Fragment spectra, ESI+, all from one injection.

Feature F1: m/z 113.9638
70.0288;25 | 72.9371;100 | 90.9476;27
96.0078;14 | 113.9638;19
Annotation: Likely iron adduct ion: FeC2H4NO+. A better scan would help confirm this. (p = 0.95). tR 4.4 min.

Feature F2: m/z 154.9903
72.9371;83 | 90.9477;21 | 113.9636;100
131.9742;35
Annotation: Likely inorganic or metal-containing ion. (p = 0.80). tR 4.4 min.

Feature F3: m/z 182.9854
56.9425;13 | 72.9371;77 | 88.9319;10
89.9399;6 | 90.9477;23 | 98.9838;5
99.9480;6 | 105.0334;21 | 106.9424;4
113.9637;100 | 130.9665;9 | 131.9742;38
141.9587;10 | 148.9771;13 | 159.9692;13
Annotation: Likely inorganic or metal-containing ion. (p = 0.80). tR 4.2 min.

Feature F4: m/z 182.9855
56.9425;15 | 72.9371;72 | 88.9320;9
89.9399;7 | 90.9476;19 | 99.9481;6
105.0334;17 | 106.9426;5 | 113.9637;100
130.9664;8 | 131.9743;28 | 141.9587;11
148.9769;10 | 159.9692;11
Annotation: Likely inorganic or metal-containing ion. (p = 0.80). tR 4.0 min.

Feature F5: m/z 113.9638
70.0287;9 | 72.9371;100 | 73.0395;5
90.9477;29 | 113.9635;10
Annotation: Likely inorganic or metal-containing ion. (p = 0.65). tR 3.7 min.

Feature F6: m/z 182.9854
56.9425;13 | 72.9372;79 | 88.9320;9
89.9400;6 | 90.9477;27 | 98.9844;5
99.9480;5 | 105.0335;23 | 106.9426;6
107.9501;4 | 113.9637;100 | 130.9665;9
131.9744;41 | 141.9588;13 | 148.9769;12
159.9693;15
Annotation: Likely inorganic or metal-containing ion. (p = 0.80). tR 3.6 min.

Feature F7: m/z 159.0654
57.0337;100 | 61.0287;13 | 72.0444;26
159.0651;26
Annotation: C7H11O4+; most likely C7H10O4 as [M+H]+. No structure assigned. (p = 0.79). tR 3.5 min.
Peak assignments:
- m/z 159.0651 precursor
- m/z 61.0287 C2H5O2+ (loss of C5H6O2)
- m/z 57.0337 C3H5O+
Possible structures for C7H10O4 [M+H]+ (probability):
- [(E)-3-acetyloxyprop-2-enyl] acetate, CC(=O)OC=CCOC(C)=O 0.11
- oxiran-2-ylmethyl 2-methoxyprop-2-enoate, C=C(OC)C(=O)OCC1CO1 0.03
- something else 0.86

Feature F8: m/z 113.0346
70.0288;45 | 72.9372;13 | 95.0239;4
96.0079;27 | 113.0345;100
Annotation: Likely Uracil, O=c1cc[nH]c(=O)[nH]1 (C4H4N2O2, [M+H]+). Likely class: Diazines. (p = 0.79). tR 4.2 min.
Peak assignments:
- m/z 113.0345 precursor
- m/z 96.0079 C4H2NO2+ (loss of NH3)
- m/z 95.0239 C4H3N2O+ (loss of H2O)
- m/z 70.0288 C3H4NO+ (loss of HNCO)
Possible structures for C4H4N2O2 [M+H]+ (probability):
- Uracil, O=c1cc[nH]c(=O)[nH]1 0.79
- something else 0.21

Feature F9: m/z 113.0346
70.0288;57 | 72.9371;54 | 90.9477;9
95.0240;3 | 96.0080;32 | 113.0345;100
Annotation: Likely Uracil, O=c1cc[nH]c(=O)[nH]1 (C4H4N2O2, [M+H]+). (p = 0.77). tR 3.9 min.
Peak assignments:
- m/z 113.0345 precursor
- m/z 96.0080 C4H2NO2+ (loss of NH3)
- m/z 95.0240 C4H3N2O+ (loss of H2O)
- m/z 70.0288 C3H4NO+ (loss of HNCO)
Possible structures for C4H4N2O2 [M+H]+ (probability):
- Uracil, O=c1cc[nH]c(=O)[nH]1 0.77
- something else 0.23

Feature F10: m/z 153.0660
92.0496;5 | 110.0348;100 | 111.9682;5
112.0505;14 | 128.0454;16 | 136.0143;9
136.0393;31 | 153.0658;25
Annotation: Likely N1-Methyl-4-pyridone-3-carboxamide, Cn1ccc(=O)c(C(N)=O)c1 (C7H8N2O2, [M+H]+). tR 3.6 min.

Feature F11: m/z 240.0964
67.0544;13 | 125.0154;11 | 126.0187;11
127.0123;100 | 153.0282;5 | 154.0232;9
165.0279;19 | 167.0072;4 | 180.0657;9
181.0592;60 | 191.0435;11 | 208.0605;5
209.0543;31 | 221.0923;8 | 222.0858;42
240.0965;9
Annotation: Composition C13H17ClNO+; not identified further. What was isolated is the M+2 isotope of that ion. tR 4.7 min.

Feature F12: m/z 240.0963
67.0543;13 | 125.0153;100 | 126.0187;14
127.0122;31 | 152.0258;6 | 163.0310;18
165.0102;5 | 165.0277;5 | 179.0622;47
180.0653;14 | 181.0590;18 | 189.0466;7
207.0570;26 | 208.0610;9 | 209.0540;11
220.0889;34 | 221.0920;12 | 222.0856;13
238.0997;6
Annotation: Likely Ketamine, CNC1(c2ccccc2Cl)CCCCC1=O (C13H16ClNO, [M+H]+). Likely class: Benzene and substituted derivatives. What was isolated is the M+2 isotope of that ion. (p = 0.88). tR 4.8 min.

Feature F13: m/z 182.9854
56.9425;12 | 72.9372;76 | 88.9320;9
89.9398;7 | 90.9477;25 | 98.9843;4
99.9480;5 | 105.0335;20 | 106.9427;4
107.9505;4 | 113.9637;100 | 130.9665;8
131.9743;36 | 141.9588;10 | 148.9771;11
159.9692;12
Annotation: Likely inorganic or metal-containing ion. (p = 0.80). tR 3.8 min.

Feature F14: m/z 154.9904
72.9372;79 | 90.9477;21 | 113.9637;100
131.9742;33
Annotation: Likely inorganic or metal-containing ion. (p = 0.80). tR 4.5 min.

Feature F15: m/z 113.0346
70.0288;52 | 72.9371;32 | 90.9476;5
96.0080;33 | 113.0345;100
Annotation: Likely Uracil, O=c1cc[nH]c(=O)[nH]1 (C4H4N2O2, [M+H]+). (p = 0.77). tR 4.2 min.
Peak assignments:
- m/z 113.0345 precursor
- m/z 96.0080 C4H2NO2+ (loss of NH3)
- m/z 70.0288 C3H4NO+ (loss of HNCO)
Possible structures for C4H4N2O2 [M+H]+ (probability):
- Uracil, O=c1cc[nH]c(=O)[nH]1 0.77
- something else 0.23

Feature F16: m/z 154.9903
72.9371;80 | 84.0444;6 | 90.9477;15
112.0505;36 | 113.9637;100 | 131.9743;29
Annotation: Likely inorganic or metal-containing ion. (p = 0.80). tR 3.5 min.

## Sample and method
Sample origin: Mus musculus
Preparation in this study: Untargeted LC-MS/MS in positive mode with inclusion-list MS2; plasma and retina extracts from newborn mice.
Run details: method: positive mode LC-MS/MS
Project: MetaboLights MTBLS856 - GNPS Serine and 1-carbon metabolism are required for HIF-mediated protection against retinopathy of prematurity.
